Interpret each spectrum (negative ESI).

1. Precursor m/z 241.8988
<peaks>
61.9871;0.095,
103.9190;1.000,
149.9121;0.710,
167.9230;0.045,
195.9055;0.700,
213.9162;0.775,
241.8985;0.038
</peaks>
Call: Likely inorganic or metal-containing ion. tR 2.4 min. Energy setting: 30.

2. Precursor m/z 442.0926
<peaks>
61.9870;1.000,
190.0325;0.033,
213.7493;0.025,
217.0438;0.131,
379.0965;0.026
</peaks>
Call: Formula candidates: C17H20N3O9S-, score 0.33. tR 2.4 min. Energy setting: 30.

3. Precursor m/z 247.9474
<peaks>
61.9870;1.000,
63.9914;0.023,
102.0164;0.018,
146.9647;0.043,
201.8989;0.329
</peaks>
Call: Likely inorganic or metal-containing ion. tR 2.4 min. Energy setting: 30.

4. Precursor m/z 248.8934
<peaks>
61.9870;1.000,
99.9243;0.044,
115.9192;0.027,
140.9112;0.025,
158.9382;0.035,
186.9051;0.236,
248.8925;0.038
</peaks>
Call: Likely inorganic or metal-containing ion. tR 2.4 min. Energy setting: 30.

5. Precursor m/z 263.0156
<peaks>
61.9870;1.000,
71.0127;0.016,
72.9919;0.092 [C2HO3-],
83.0129;0.012,
85.0289;0.011,
89.8651;0.010,
99.0076;0.162 [C4H3O3-],
111.0079;0.067 [C5H3O3-],
112.9868;0.136 [C4HO4-],
117.0181;0.075 [C4H5O4-],
129.0185;0.020,
142.9978;0.015,
173.0083;0.141 [C6H5O6- (CH2N2O3 lost)],
200.0196;0.048
</peaks>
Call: Tentative composition C7H7N2O9-. tR 2.4 min. Energy setting: 30.

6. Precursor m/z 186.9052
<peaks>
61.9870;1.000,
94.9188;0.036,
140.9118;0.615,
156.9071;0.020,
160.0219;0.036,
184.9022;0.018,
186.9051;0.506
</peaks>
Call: Likely inorganic or metal-containing ion. tR 2.4 min. Energy setting: 30.

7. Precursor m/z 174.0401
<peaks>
71.0125;0.021,
83.0126;0.033,
84.0078;0.081 [C3H2NO2- (C3H6O3 lost)],
87.0075;1.000 [C3H3O3- (C3H5NO2 lost)],
99.0076;0.080 [C4H3O3- (C2H5NO2 lost)],
99.9247;0.081,
100.9325;0.016,
115.9197;0.054,
116.9272;0.065,
126.0186;0.075 [C5H4NO3- (CH4O2 lost)]
</peaks>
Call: Tentative composition C6H8NO5-. tR 2.4 min. Energy setting: 30.

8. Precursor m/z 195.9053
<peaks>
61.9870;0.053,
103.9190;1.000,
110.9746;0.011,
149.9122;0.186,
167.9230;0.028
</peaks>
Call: Likely inorganic or metal-containing ion. tR 2.4 min. Energy setting: 30.

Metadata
Organism or sample type: Arabidopsis thaliana
MS platform: Thermo Q Exactive HF hybrid Orbitrap
Preparation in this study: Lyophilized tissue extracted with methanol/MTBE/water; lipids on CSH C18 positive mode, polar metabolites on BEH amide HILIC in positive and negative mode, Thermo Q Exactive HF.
Sample: material: plant tissue; method: HILIC amide, negative mode
Title: Arabidopsis Nit1 knockout metabolomics
Accession: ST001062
